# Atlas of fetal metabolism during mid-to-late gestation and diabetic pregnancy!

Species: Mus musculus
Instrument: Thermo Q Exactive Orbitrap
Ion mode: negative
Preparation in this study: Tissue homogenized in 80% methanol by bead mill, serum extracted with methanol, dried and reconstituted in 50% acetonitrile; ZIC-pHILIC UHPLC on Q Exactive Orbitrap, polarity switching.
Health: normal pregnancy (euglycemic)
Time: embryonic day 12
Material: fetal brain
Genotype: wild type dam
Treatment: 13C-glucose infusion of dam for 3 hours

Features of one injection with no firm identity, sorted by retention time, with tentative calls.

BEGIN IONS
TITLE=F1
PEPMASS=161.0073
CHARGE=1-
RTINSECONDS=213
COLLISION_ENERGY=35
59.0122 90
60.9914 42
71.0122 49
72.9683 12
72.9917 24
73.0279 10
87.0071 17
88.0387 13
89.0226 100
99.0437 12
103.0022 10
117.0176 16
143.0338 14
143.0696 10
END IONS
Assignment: Neutral losses: CO2 to 117.0176, C2H2O3 to 87.0071. No confident formula. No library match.

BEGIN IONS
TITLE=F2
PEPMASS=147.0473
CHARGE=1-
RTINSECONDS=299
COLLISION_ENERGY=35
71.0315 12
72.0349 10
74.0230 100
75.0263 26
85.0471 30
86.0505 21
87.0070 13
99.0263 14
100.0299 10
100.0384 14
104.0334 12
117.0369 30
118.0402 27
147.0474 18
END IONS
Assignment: Neutral losses: CH2O to 117.0369. No confident formula. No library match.

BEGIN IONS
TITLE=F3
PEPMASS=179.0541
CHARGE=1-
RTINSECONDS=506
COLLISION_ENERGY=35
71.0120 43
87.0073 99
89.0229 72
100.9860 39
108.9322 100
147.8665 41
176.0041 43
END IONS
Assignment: Composition C6H11O6-; not identified further. A better scan would help confirm this. Much of the strong signal is not assigned to this ion.

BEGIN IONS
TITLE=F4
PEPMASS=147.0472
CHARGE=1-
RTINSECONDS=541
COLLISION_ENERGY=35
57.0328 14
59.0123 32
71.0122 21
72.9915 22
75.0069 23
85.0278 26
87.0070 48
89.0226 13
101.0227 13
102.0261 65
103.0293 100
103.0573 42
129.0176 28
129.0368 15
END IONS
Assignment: Neutral losses: CO2 to 103.0573, CH3NO to 102.0261. No confident formula. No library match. The spectrum may be mixed.

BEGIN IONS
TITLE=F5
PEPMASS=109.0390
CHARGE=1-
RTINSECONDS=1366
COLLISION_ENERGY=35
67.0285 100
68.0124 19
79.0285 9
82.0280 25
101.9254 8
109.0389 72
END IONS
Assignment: Neutral losses: HCN to 82.0280, C2H2O to 67.0285. No confident formula. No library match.

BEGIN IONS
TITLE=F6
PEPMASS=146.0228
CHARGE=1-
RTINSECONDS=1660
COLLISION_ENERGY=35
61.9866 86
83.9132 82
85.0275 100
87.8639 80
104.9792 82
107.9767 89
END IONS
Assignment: Likely inorganic or metal-containing ion.
